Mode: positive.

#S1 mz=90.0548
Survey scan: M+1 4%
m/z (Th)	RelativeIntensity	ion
90.0550	114	precursor
72.0808	616
51.9344	98
44.0494	999	C2H6N+ (CH2O2 lost)
-> C3H8NO2+; most likely C3H7NO2 as [M+H]+. No structure assigned. Observed at 13.6 min. CE 50.
Ranked candidates for C3H7NO2 [M+H]+: Sarcosine, CNCC(=O)O (14%); none of these (86%)

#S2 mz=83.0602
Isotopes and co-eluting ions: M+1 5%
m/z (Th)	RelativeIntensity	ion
83.0603	299	precursor
76.3590	32
71.7768	35
42.0338	999	C2H4N+ (C2H3N lost)
-> The ion is C4H7N2+. This scan alone may not settle the call. Observed at 13.6 min. CE 50.

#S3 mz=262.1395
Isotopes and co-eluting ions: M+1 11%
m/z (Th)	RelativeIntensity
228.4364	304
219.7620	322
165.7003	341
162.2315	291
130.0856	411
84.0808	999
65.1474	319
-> Tentative composition C10H20N3O5+. Some main peaks are unassigned, so the spectrum may be mixed. Observed at 13.6 min. CE 50.

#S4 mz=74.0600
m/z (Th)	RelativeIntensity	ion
74.0604	63	precursor
56.0495	58	C3H6N+ (H2O lost)
46.0651	999	C2H8N+ (CO lost)
-> Tentatively Dimethylformamide, CN(C)C=O (C3H7NO, [M+H]+). The spectrum may be mixed. Observed at 13.6 min. CE 50.
Ranked candidates for C3H7NO [M+H]+: Dimethylformamide, CN(C)C=O (53%); N-Methylacetamide, CNC(C)=O (13%); Aminoacetone, CC(=O)CN (4%); Propanamide, CCC(N)=O (3%); none of these (27%)

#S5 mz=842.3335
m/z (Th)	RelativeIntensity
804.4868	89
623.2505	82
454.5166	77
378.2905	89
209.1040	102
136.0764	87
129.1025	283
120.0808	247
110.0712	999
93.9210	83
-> Fragments with one fitting formula: 129.1025 C6H13N2O+, 120.0808 C8H10N+, 110.0712 C5H8N3+. The spectrum may be mixed. Observed at 13.6 min. CE 50.

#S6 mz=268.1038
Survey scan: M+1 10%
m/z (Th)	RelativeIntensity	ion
140.6829	91
136.0618	999	C5H6N5+ (C5H8O4 lost)
83.4155	94
79.5667	106
63.6390	102
-> The ion is C10H14N5O4+. This scan alone may not settle the call. Observed at 13.6 min. CE 50.
Ranked candidates for C10H13N5O4 [M+H]+: 2-(hydroxymethyl)-5-(2-imino-1H-purin-9-yl)oxolane-3,4-diol, N=c1nc2c(c[nH]1)ncn2C1OC(CO)C(O)C1O (14%); Adenosine, Nc1ncnc2c1ncn2C1OC(CO)C(O)C1O (5%); 2-(6-aminopurin-9-yl)oxane-3,4,5-triol, Nc1ncnc2c1ncn2C1OCC(O)C(O)C1O (4%); none of these (77%)

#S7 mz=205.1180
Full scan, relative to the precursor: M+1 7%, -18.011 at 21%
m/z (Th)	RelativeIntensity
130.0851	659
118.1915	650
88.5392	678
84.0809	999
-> The ion is C8H17N2O4+. Observed at 13.6 min. CE 50.

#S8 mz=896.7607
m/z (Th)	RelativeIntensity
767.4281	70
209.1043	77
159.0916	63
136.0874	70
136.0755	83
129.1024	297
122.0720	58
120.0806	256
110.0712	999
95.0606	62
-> Fragments with one fitting formula: 159.0916 C10H11N2+, 136.0755 C8H10NO+, 129.1024 C6H13N2O+, 120.0806 C8H10N+, 110.0712 C5H8N3+, 95.0606 C5H7N2+. The spectrum may be mixed. Observed at 13.6 min. CE 50.

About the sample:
Species: Homo sapiens (uninfected)
MS platform: Thermo Orbitrap Exploris 240
Health: uninfected
Material: red blood cells
Dose: 41 µM
Time: 12 h
Sample: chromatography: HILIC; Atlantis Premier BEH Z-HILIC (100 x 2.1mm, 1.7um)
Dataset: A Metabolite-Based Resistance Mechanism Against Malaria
